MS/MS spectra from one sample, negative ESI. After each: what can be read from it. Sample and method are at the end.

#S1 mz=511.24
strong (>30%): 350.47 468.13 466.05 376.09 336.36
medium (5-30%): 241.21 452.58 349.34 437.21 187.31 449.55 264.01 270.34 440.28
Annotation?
Ion formula probably C22H39O13-. This scan alone may not settle the call. tR 42.4 min. Energy setting: 35.

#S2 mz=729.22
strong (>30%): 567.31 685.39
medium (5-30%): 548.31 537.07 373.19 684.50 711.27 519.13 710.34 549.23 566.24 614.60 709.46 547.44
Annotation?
Ion formula probably C32H41O19-. This scan alone may not settle the call. tR 42.4 min. Energy setting: 35.

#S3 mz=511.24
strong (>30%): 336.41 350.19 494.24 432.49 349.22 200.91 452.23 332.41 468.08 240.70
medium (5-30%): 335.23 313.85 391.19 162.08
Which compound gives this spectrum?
Ion formula probably C22H39O13-. This scan alone may not settle the call. tR 42.4 min. Energy setting: 35.

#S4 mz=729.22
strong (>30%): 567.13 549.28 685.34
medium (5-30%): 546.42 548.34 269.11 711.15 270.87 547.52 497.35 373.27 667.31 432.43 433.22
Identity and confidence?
Ion formula probably C32H41O19-. This scan alone may not settle the call. tR 42.5 min. Energy setting: 35.

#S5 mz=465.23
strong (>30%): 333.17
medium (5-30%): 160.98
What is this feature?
Ion formula probably C21H37O11-. Another ion of the same compound would help confirm this. tR 42.5 min. Energy setting: 35.

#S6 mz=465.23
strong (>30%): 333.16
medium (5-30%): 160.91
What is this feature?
Ion formula probably C21H37O11-. Another ion of the same compound would help confirm this. tR 42.5 min. Energy setting: 35.

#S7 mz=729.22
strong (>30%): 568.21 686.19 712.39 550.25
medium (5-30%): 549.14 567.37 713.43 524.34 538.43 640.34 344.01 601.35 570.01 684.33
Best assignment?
Ion formula probably C32H41O19-. This scan alone may not settle the call. tR 42.6 min. Energy setting: 35.

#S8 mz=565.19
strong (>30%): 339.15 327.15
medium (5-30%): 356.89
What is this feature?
The ion is C27H33O13-. This scan alone may not settle the call. tR 42.7 min. Energy setting: 35.

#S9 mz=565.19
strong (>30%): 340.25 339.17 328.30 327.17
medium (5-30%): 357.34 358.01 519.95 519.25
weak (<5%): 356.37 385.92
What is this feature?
The ion is C27H33O13-. This scan alone may not settle the call. tR 42.7 min. Energy setting: 35.

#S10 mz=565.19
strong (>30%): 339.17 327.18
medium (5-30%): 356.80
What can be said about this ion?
The ion is C27H33O13-. This scan alone may not settle the call. tR 42.8 min. Energy setting: 35.

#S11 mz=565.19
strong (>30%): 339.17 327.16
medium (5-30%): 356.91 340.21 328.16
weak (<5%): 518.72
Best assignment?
The ion is C27H33O13-. This scan alone may not settle the call. tR 42.8 min. Energy setting: 35.

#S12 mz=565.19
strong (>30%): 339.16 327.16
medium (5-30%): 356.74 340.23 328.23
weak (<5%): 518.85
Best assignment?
The ion is C27H33O13-. This scan alone may not settle the call. tR 42.9 min. Energy setting: 35.

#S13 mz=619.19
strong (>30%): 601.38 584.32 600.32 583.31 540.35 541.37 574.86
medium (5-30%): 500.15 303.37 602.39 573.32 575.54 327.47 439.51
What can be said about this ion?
Ion formula probably C26H35O17-. This scan alone may not settle the call. tR 42.9 min. Energy setting: 35.

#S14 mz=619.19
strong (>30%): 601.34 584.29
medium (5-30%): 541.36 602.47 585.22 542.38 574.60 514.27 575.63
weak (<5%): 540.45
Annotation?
Ion formula probably C26H35O17-. This scan alone may not settle the call. tR 42.9 min. Energy setting: 35.

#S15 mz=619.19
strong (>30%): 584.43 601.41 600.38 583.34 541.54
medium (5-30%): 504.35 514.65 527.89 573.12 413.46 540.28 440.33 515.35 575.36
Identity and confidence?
Ion formula probably C26H35O17-. This scan alone may not settle the call. tR 42.9 min. Energy setting: 35.

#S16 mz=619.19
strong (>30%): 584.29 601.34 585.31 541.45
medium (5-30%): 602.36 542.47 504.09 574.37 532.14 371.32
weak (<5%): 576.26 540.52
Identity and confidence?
Ion formula probably C26H35O17-. This scan alone may not settle the call. tR 43.0 min. Energy setting: 35.

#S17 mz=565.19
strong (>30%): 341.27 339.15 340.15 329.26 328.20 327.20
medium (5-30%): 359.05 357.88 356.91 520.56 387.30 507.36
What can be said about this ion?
Ion formula probably C27H33O13-. This scan alone may not settle the call. tR 43.0 min. Energy setting: 35.

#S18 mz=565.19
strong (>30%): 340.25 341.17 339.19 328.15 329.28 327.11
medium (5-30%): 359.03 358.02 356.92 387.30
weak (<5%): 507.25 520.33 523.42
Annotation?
Ion formula probably C27H33O13-. This scan alone may not settle the call. tR 43.0 min. Energy setting: 35.

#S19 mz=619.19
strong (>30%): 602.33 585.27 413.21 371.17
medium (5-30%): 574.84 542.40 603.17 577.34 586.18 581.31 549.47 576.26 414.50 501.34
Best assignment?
Ion formula probably C26H35O17-. This scan alone may not settle the call. tR 43.0 min. Energy setting: 35.

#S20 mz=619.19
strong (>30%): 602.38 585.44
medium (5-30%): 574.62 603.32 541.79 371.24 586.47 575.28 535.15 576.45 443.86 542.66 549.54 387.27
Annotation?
Ion formula probably C26H35O17-. This scan alone may not settle the call. tR 43.1 min. Energy setting: 35.

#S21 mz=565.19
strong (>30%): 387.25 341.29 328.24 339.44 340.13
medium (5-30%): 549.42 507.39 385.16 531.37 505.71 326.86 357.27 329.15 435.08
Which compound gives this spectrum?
Ion formula probably C27H33O13-. This scan alone may not settle the call. tR 43.1 min. Energy setting: 35.

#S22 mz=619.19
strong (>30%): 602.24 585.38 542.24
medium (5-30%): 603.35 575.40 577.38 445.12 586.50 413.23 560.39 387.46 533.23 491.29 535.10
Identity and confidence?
Ion formula probably C26H35O17-. This scan alone may not settle the call. tR 43.1 min. Energy setting: 35.

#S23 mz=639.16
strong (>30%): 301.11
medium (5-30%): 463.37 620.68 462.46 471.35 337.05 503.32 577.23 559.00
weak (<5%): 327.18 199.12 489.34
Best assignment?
The ion is C28H31O17-. This scan alone may not settle the call. tR 43.1 min. Energy setting: 35.

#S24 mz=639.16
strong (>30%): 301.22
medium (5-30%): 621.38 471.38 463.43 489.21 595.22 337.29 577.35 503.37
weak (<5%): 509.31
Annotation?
The ion is C28H31O17-. This scan alone may not settle the call. tR 43.2 min. Energy setting: 35.

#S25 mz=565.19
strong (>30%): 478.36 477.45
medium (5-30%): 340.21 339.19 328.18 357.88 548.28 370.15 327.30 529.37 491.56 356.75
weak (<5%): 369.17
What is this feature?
Ion formula probably C27H33O13-. This scan alone may not settle the call. tR 43.3 min. Energy setting: 35.

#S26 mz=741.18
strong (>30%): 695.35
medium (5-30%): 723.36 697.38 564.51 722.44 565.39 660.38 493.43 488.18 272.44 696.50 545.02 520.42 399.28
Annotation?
Ion formula probably C32H37O20-. This scan alone may not settle the call. tR 43.4 min. Energy setting: 35.

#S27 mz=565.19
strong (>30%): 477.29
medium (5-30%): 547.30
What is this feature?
Ion formula probably C27H33O13-. This scan alone may not settle the call. tR 43.4 min. Energy setting: 35.

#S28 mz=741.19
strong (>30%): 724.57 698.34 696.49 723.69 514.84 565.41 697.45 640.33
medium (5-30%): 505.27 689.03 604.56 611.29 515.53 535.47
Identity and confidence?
Ion formula probably C32H37O20-. This scan alone may not settle the call. tR 43.4 min. Energy setting: 35.

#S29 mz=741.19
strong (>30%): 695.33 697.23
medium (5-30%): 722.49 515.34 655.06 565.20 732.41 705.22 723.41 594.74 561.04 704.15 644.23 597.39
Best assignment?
Ion formula probably C32H37O20-. This scan alone may not settle the call. tR 43.5 min. Energy setting: 35.

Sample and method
Listed for the study as a whole: Petroselinum crispum, blank sample
Acquired on: LTQ-FT (Thermo Fisher Scientific)
Run details: treatment: cultivation shelf grown; tissue: root; cultivar: Paramount; organism: Petroselinum crispum
Title: LC-MS analysis of parsley
